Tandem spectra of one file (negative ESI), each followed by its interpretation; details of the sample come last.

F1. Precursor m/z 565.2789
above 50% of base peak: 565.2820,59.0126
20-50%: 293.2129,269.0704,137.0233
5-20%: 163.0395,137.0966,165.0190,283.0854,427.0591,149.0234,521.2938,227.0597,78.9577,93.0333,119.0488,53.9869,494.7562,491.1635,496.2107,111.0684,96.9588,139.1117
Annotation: Formula candidates: C27H42N4O7P- 0.17. Energy setting: 27.5.

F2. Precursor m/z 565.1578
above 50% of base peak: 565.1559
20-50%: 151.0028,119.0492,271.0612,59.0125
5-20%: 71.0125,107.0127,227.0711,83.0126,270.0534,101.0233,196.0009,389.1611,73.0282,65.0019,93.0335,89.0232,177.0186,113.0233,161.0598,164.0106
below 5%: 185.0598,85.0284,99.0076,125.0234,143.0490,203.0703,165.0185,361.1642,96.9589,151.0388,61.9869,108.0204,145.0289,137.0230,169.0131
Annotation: Fragments with one fitting formula: 108.0204 C4H2N3O-. Formula candidates: C27H25N4O10- 0.11. Energy setting: 27.5.

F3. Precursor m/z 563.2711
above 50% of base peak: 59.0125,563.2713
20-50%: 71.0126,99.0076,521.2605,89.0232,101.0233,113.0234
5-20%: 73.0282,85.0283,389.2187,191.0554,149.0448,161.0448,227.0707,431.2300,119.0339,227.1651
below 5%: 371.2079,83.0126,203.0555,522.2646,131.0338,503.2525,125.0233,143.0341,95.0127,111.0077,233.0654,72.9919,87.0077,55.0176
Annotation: Mass differences fit C2H2O to 521.2605. Energy setting: 27.5.

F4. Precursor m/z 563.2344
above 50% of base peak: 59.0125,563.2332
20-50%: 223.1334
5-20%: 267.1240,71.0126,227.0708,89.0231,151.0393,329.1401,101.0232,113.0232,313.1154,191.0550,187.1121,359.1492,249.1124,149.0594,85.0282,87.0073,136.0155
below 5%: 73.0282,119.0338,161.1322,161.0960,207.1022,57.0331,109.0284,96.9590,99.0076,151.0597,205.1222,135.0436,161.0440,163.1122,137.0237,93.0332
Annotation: Composition C25H39O14-; not identified further. Energy setting: 27.5.

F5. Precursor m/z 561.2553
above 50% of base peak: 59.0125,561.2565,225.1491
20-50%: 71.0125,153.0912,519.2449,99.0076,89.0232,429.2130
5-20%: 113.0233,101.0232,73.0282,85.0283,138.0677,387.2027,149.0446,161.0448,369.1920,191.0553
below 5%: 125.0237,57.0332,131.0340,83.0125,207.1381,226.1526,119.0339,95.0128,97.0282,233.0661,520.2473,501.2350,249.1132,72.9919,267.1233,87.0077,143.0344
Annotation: Mass differences fit C2H2O to 519.2449, C5H8O4 to 429.2130. Fragments with one fitting formula: 138.0677 C6H8N3O-. Energy setting: 27.5.

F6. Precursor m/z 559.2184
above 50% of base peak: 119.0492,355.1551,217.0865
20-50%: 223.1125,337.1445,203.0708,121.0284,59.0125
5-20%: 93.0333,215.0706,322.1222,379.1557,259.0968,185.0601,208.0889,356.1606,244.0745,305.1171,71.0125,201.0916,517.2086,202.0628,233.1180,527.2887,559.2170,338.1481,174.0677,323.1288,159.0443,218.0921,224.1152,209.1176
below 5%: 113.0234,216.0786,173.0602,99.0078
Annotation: Composition C29H35O11-; not identified further. Energy setting: 27.5.
Fragment ions: 201.0916 = C13H13O2-; 203.0708 = C12H11O3-; 217.0865 = C13H13O3-; 223.1125 = C16H15O-; 233.1180 = C14H17O3-; 322.1222 = C20H18O4-•; 323.1288 = C20H19O4-; 337.1445 = C21H21O4-; 355.1551 = C21H23O5-; 379.1557 = C23H23O5-; 517.2086 = C27H33O10-; 559.2170 = precursor

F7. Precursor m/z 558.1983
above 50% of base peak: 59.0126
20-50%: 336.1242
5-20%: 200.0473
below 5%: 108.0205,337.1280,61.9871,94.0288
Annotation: Best ion formula, uncertain: C28H32NO11-. Energy setting: 27.5.

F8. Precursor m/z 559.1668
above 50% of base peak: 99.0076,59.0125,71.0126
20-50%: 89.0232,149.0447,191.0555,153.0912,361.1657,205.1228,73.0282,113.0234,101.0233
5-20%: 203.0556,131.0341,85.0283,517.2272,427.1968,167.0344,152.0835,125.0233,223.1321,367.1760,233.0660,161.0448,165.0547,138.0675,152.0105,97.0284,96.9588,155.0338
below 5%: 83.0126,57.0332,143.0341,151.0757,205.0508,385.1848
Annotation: Fragments with one fitting formula: 152.0835 C7H10N3O-, 138.0675 C6H8N3O-. Energy setting: 27.5.

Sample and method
Study organism: Artocarpus heterophyllus
MS platform: Q Exactive
Data set: Reference metabolome of Artocarpus heterophyllus, several tissues, redundant spectra removed
